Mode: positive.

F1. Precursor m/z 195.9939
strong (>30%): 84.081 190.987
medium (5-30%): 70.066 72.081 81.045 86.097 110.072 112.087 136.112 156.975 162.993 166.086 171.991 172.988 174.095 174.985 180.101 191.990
No confident formula. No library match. RT 15 s.

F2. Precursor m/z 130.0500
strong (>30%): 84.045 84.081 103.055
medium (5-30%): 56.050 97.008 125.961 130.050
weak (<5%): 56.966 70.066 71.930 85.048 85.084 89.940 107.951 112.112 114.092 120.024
Composition C5H8NO3+; not identified further. May be an in-source fragment. RT 30 s.

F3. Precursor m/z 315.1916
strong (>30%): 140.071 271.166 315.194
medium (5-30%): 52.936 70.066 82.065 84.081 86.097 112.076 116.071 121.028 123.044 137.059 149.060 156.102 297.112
Formula candidates: C15H27N2O5+ (score 0.57, explains 90%). The first would be C15H26N2O5 as [M+H]+. If C15H27N2O5+: assigned ions: 271.166 C13H23N2O4+, 156.102 C8H14NO2+, 149.060 C9H9O2+, 140.071 C7H10NO2+, 137.059 C8H9O2+, 123.044 C7H7O2+, 121.028 C7H5O2+, 116.071 C5H10NO2+, 112.076 C6H10NO+, 86.097 C5H12N+, 84.081 C5H10N+, 82.065 C5H8N+, 70.066 C4H8N+. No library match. RT 187 s.

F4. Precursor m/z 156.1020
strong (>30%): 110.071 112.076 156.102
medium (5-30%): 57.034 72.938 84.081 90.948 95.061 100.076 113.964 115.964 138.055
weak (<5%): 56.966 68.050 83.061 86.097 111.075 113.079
Ion formula probably C8H14NO2+. RT 42 s.
Assigned peaks: 156.102 C8H14NO2+ (precursor) | 112.076 C6H10NO+ (C2H4O lost) | 100.076 C5H10NO+ (C3H4O lost) | 86.097 C5H12N+ (C3H2O2 lost) | 84.081 C5H10N+ (C3H4O2 lost) | 57.034 C3H5O+ (C5H9NO lost)

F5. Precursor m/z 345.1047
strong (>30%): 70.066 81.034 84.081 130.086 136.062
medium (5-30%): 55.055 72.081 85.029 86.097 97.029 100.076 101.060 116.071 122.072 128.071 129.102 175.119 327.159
Small ions: 136.062 C5H6N5+, 130.086 C6H12NO2+, 129.102 C6H13N2O+, 128.071 C6H10NO2+, 116.071 C5H10NO2+, 101.060 C5H9O2+, 100.076 C5H10NO+, 97.029 C5H5O2+, 86.097 C5H12N+, 85.029 C4H5O2+, 84.081 C5H10N+, 81.034 C5H5O+, 72.081 C4H10N+, 70.066 C4H8N+, 55.055 C4H7+. Often a marker: 136.062 (protonated adenine), 84.081 (lysine or pipecolate immonium), 70.066 (proline immonium); isomers are possible. No confident formula. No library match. RT 20 s.

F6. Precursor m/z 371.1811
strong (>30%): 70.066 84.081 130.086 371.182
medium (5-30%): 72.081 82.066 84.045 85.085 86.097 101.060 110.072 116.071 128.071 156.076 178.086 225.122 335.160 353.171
Mass differences fit H2O to 353.171, 2 H2O to 335.160. Small ions: 130.086 C6H12NO2+, 128.071 C6H10NO2+, 116.071 C5H10NO2+, 110.072 C5H8N3+, 101.060 C5H9O2+, 86.097 C5H12N+, 84.081 C5H10N+, 84.045 C4H6NO+, 82.066 C5H8N+, 72.081 C4H10N+, 70.066 C4H8N+. Often a marker: 84.081 (lysine or pipecolate immonium), 70.066 (proline immonium); isomers are possible. No confident formula. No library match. RT 27 s.

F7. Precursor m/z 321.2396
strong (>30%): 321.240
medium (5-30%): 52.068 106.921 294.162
Ion formula probably C18H34NaO3+. This ion alone may not settle the call. RT 466 s.

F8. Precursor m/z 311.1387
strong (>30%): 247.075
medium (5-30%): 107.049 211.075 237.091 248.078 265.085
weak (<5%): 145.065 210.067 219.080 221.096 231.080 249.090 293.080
Ion formula probably C18H19N2O3+. RT 191 s.
Assigned peaks: 265.085 C17H13O3+ (CH6N2 lost) | 247.075 C17H11O2+ (CH8N2O lost) | 237.091 C16H13O2+ (C2H6N2O lost) | 219.080 C16H11O+ (C2H8N2O2 lost) | 145.065 C10H9O+ | 107.049 C7H7O+

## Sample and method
Organism: Rattus norvegicus
Mass spectrometer: Q Exactive
Preparation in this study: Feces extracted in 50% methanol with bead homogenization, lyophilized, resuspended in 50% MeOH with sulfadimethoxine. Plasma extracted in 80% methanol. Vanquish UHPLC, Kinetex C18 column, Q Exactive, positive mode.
Sample metadata: material: feces; extract: methanol-water methanol-water (1:1); strain: Sprague Dawley; treatment: control diet; latitude and longitude as deposited: 42.06 N, 87.67 W; method: C18 reverse phase, positive mode, Q Exactive; time: time point 1
Data set: ONR Primary - Stool and Plasma
